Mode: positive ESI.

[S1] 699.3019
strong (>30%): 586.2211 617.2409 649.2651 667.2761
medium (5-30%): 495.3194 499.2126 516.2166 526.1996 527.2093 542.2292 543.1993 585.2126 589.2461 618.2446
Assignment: Ion formula probably C38H43N4O9+. The call may need more than this one scan. Elutes at 16.9 min.
Peak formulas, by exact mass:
  667.2761: C37H39N4O8+ loss of CH4O
  649.2651: C37H37N4O7+ loss of CH6O2
  617.2409: C36H33N4O6+ loss of C2H10O3
  586.2211: C32H32N3O8+
  542.2292: C31H32N3O6+
  527.2093: C32H31O7+
  526.1996: C30H28N3O6+
  499.2126: C31H31O6+

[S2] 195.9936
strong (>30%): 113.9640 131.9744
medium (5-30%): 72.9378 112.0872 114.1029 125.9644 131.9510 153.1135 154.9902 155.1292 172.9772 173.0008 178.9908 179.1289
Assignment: Likely inorganic or metal-containing ion. Elutes at 16.9 min.

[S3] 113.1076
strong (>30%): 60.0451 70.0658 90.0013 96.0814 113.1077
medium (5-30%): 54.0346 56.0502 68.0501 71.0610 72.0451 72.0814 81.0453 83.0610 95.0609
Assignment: C6H13N2+; most likely C6H12N2 as [M+H]+. No structure assigned. Elutes at 16.9 min.
Peak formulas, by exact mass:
  113.1077: C6H13N2+ (precursor)
  96.0814: C6H10N+ loss of NH3
  83.0610: C4H7N2+ loss of C2H6
  72.0814: C4H10N+ loss of C2H3N
  71.0610: C3H7N2+ loss of C3H6
  70.0658: C4H8N+ loss of C2H5N
  68.0501: C4H6N+ loss of C2H7N
  56.0502: C3H6N+ loss of C3H7N
  54.0346: C3H4N+ loss of C3H9N
Possible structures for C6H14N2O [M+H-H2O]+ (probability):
  N-acetylputrescine, CC(=O)NCCCCN: 14%
  something else: 86%

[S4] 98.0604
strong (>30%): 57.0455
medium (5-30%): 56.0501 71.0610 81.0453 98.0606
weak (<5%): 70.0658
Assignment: Low-mass fragments fit 57.0455 C2H5N2+, 56.0501 C3H6N+. Elutes at 17.1 min.

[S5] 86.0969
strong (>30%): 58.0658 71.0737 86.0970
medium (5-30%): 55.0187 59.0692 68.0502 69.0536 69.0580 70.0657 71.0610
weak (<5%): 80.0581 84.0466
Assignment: C5H12N+; most likely C5H11N as [M+H]+. No structure assigned. Elutes at 17.1 min.
Peak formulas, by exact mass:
  86.0970: C5H12N+ (precursor)
  70.0657: C4H8N+ loss of CH4
  58.0658: C3H8N+ loss of C2H4

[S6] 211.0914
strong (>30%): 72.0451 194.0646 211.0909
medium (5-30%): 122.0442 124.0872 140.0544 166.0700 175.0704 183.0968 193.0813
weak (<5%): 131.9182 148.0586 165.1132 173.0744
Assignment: Mass differences fit NH3 to 194.0646, H2O to 193.0813, 2 H2O to 175.0704. Low-mass fragments fit 72.0451 C3H6NO+. Elutes at 17.1 min.

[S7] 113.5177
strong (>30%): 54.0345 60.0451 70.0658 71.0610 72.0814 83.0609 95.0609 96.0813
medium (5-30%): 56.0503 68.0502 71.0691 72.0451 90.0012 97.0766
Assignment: No annotation. Elutes at 17.1 min.

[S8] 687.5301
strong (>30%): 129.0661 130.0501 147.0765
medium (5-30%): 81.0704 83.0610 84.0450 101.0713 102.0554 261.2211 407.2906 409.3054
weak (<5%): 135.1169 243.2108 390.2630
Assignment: Tentatively CCCCCC=CCC=CCCCCCCCC(=O)OC(C)CCCC=CCC=CCCCCCCCC(=O)NC(CCC(N)=O)C(=O)O or a related isomer (C41H70N2O6, [M+H]+). Class: Carboxylic acids and derivatives. Elutes at 17.2 min.
Peak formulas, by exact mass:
  409.3054: C23H41N2O4+
  407.2906: C23H39N2O4+
  261.2211: C18H29O+
  243.2108: C18H27+
  147.0765: C5H11N2O3+
  135.1169: C10H15+
  130.0501: C5H8NO3+
  129.0661: C5H9N2O2+
  102.0554: C4H8NO2+
  101.0713: C4H9N2O+
  84.0450: C4H6NO+
  83.0610: C4H7N2+
  81.0704: C6H9+
Possible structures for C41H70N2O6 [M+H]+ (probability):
  CCCCCC=CCC=CCCCCCCCC(=O)OC(C)CCCC=CCC=CCCCCCCCC(=O)NC(CCC(N)=O)C(=O)O: 42%
  CCCCCC=CCC=CCCCCCCCC(=O)OC(C=CCC=CCCCCC)CCCCCCC(=O)NC(CCC(N)=O)C(=O)O (in silico): 4%
  something else: 54%

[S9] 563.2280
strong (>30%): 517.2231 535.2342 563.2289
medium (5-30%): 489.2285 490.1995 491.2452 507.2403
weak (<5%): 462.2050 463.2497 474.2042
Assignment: Mass differences fit CO to 535.2342, CH2O2 to 517.2231. Ranked ion formulas (unconfirmed): C32H35O9+ 0.86. The first would be C32H34O9 as [M+H]+. Assuming C32H35O9+: assigned ions: 535.2342 C31H35O8+, 517.2231 C31H33O7+, 507.2403 C30H35O7+, 491.2452 C30H35O6+, 489.2285 C30H33O6+, 463.2497 C29H35O5+. Elutes at 17.2 min.

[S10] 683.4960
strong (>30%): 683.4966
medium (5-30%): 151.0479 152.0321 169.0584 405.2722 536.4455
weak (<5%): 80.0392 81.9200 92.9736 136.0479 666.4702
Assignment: C39H68N2NaO6+; most likely C39H68N2O6 as [M+Na]+. No structure assigned. This ion alone may not settle the call. Elutes at 17.3 min.
Peak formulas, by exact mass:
  683.4966: C39H68N2NaO6+ (precursor)
  666.4702: C39H65NNaO6+ loss of NH3
  405.2722: C21H38N2NaO4+
  169.0584: C5H10N2NaO3+
  152.0321: C5H7NNaO3+
  151.0479: C5H8N2NaO2+

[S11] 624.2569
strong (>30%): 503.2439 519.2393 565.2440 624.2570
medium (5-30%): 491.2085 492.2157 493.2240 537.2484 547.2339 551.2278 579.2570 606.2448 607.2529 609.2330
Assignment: Mass differences fit C5H8O4 to 492.2157. Elutes at 17.4 min.

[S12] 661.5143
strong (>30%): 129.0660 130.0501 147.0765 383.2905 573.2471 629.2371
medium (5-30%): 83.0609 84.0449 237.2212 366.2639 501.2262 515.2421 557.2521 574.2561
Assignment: C39H69N2O6+; most likely C39H68N2O6 as [M+H]+. No structure assigned. A better scan would help confirm this. Elutes at 17.4 min.
Peak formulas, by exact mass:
  383.2905: C21H39N2O4+
  366.2639: C21H36NO4+
  237.2212: C16H29O+
  147.0765: C5H11N2O3+
  130.0501: C5H8NO3+
  129.0660: C5H9N2O2+
  84.0449: C4H6NO+
  83.0609: C4H7N2+
Possible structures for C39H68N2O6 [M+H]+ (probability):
  CCCCCC=CCC=CCCCCCCCC(=O)OC(C=CCCCCCC)CCCCCCC(=O)NC(CCC(N)=O)C(=O)O (in silico): 7%
  CCCCCC=CCC=CC(CCCCCCC(=O)NC(CCC(N)=O)C(=O)O)OC(=O)CCCCCCCC=CCCCCCC (in silico): 5%
  something else: 88%

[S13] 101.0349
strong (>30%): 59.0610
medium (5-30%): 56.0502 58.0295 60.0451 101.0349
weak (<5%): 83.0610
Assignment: Low-mass fragments fit 58.0295 C2H4NO+. Elutes at 17.4 min.

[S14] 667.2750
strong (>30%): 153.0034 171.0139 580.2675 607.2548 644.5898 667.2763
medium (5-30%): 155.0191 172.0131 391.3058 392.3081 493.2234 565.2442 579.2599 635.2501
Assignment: Mass differences fit CH4O to 635.2501, C2H4O2 to 607.2548. Elutes at 17.6 min.

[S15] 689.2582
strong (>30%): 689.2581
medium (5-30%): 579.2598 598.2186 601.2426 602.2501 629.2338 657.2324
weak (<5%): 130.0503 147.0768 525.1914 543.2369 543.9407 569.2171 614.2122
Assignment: Mass differences fit CH4O to 657.2324. Low-mass fragments fit 147.0768 C5H11N2O3+, 130.0503 C5H8NO3+. Elutes at 17.6 min.

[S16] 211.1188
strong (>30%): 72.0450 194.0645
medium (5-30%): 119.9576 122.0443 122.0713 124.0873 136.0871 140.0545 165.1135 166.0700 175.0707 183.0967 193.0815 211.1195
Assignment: Composition C9H15N4O2+; not identified further. A better scan would help confirm this. Much of the strong signal is not assigned to this ion. Elutes at 17.6 min.

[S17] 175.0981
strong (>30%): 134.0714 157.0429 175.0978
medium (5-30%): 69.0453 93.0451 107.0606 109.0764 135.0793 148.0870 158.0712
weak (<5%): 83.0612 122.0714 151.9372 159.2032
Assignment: Composition C9H11N4+; not identified further. Elutes at 17.6 min.
Peak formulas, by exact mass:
  175.0978: C9H11N4+ (precursor)
  158.0712: C9H8N3+ loss of NH3
  148.0870: C8H10N3+ loss of HCN
  135.0793: C7H9N3+•
  134.0714: C7H8N3+ loss of C2H3N
  122.0714: C6H8N3+ loss of C3H3N
  109.0764: C6H9N2+ loss of C3H2N2
  107.0606: C6H7N2+ loss of C3H4N2
  93.0451: C5H5N2+ loss of C4H6N2
  83.0612: C4H7N2+ loss of C5H4N2
  69.0453: C3H5N2+

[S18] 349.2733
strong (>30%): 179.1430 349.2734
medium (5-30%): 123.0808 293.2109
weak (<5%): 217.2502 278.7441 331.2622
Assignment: Tentatively 12,15-Epoxy-13,14-dimethyleicosa-10,12,14-trienoic acid, CCCCCc1oc(C=CCCCCCCCCC(=O)O)c(C)c1C or a related isomer (C22H36O3, [M+H]+). Elutes at 17.7 min.
Peak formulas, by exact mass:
  349.2734: C22H37O3+ (precursor)
  293.2109: C18H29O3+ loss of C4H8
  179.1430: C12H19O+
  123.0808: C8H11O+
Possible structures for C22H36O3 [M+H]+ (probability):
  12,15-Epoxy-13,14-dimethyleicosa-10,12,14-trienoic acid, CCCCCc1oc(C=CCCCCCCCCC(=O)O)c(C)c1C: 21%
  something else: 79%

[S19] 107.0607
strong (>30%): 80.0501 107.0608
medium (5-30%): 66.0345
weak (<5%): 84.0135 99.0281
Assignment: C6H7N2+; most likely C6H6N2 as [M+H]+. No structure assigned. A better scan would help confirm this. Elutes at 17.7 min.
Peak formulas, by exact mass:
  107.0608: C6H7N2+ (precursor)
  80.0501: C5H6N+ loss of HCN
  66.0345: C4H4N+ loss of C2H3N
Possible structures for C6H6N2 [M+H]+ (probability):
  hex-3-enedinitrile, N#CCC=CCC#N: 7%
  2-Methyleneglutaronitrile, C=C(C#N)CCC#N: 3%
  something else: 90%

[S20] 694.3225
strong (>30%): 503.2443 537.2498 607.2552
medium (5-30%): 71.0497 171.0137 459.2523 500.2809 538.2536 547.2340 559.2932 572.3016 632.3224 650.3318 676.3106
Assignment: Ranked ion formulas (unconfirmed): C38H48NO11+ 0.74; C36H49NNaO11+ 0.11. The first would be C38H47NO11 as [M+H]+. Assuming C38H48NO11+: assigned ions: 676.3106 C38H46NO10+, 650.3318 C37H48NO9+, 632.3224 C37H46NO8+, 607.2552 C34H39O10+, 572.3016 C35H42NO6+, 559.2932 C31H43O9+, 547.2340 C32H35O8+, 537.2498 C31H37O8+, 503.2443 C31H35O6+, 500.2809 C32H38NO4+, 459.2523 C30H35O4+, 171.0137 C3H7O8+, 71.0497 C4H7O+. Elutes at 17.7 min.

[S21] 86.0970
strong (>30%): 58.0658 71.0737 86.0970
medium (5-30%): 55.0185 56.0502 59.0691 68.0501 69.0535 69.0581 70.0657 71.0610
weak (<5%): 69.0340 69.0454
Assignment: C5H12N+; most likely C5H11N as [M+H]+. No structure assigned. Elutes at 17.9 min.
Peak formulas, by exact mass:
  86.0970: C5H12N+ (precursor)
  70.0657: C4H8N+ loss of CH4
  58.0658: C3H8N+ loss of C2H4
  56.0502: C3H6N+ loss of C2H6

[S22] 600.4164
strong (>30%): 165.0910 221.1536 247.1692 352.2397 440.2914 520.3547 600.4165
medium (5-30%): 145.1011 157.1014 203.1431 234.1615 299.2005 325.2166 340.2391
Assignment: Low-mass fragments fit 157.1014 C12H13+, 145.1011 C11H13+. Ranked ion formulas (unconfirmed): C36H59NO4P+ 0.14. Elutes at 17.9 min.

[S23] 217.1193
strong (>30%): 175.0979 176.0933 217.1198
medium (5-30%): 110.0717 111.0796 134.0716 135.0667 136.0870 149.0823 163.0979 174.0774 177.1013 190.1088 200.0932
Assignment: Ion formula probably C10H13N6+. Elutes at 18.0 min.
Peak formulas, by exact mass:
  217.1198: C10H13N6+ (precursor)
  200.0932: C10H10N5+ loss of NH3
  190.1088: C9H12N5+ loss of HCN
  177.1013: C8H11N5+•
  176.0933: C8H10N5+ loss of C2H3N
  175.0979: C9H11N4+ loss of CH2N2
  174.0774: C8H8N5+ loss of C2H5N
  163.0979: C8H11N4+ loss of C2H2N2
  149.0823: C7H9N4+ loss of C3H4N2
  136.0870: C7H10N3+ loss of C3H3N3
  135.0667: C6H7N4+ loss of C4H6N2
  134.0716: C7H8N3+ loss of C3H5N3
  110.0717: C5H8N3+

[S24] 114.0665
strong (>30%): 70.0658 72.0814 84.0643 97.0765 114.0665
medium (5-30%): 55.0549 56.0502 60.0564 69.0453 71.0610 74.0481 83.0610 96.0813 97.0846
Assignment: Ion formula probably C4H8N3O+. Possibly formed in the source. Elutes at 18.0 min.

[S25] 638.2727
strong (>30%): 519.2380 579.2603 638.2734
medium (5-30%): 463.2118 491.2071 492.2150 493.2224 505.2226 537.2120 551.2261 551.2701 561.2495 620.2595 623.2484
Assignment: Mass differences fit C6H10O4 to 492.2150. Elutes at 18.1 min.

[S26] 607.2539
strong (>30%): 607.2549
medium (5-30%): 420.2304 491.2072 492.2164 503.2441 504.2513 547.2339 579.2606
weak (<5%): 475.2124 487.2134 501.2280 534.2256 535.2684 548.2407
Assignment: Mass differences fit CO to 579.2606, C2H4O2 to 547.2339, C5H8O4 to 475.2124. Ranked ion formulas (unconfirmed): C34H39O10+ 0.66. The first would be C34H38O10 as [M+H]+. Assuming C34H39O10+: main product ions: 579.2606 C33H39O9+, 547.2339 C32H35O8+, 535.2684 C32H39O7+, 503.2441 C31H35O6+, 501.2280 C31H33O6+, 491.2072 C29H31O7+, 487.2134 C30H31O6+, 475.2124 C29H31O6+. Elutes at 18.2 min.

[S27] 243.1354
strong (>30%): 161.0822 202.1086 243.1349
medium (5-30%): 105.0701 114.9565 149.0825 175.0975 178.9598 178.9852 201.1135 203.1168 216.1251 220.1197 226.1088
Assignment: Ion formula probably C12H15N6+. Elutes at 18.3 min.
Peak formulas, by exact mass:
  243.1349: C12H15N6+ (precursor)
  226.1088: C12H12N5+ loss of NH3
  216.1251: C11H14N5+ loss of HCN
  203.1168: C10H13N5+•
  202.1086: C10H12N5+ loss of C2H3N
  201.1135: C11H13N4+ loss of CH2N2
  175.0975: C9H11N4+ loss of C3H4N2
  161.0822: C8H9N4+ loss of C4H6N2
  149.0825: C7H9N4+ loss of C5H6N2
  105.0701: C8H9+

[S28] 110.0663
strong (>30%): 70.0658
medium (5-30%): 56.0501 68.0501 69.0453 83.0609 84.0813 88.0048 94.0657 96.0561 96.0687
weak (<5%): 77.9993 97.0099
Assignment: No confident match or formula. Elutes at 18.3 min.

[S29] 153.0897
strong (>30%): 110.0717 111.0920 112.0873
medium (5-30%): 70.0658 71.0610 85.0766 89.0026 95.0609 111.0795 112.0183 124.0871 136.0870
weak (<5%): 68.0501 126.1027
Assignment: Mass differences fit C2H2O to 111.0795. Low-mass fragments fit 136.0870 C7H10N3+, 124.0871 C6H10N3+, 112.0873 C5H10N3+, 111.0920 C6H11N2+, 110.0717 C5H8N3+, 95.0609 C5H7N2+, 85.0766 C4H9N2+. Elutes at 18.4 min.

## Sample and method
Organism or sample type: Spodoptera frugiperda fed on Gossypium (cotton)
Acquired on: Q Exactive
Preparation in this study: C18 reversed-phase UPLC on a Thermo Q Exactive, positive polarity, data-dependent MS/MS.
Sample: method: C18 reversed phase UPLC, positive mode, Q Exactive; material: larval midgut content
Project: Massive Cotton pos gutcontent faeces
Repository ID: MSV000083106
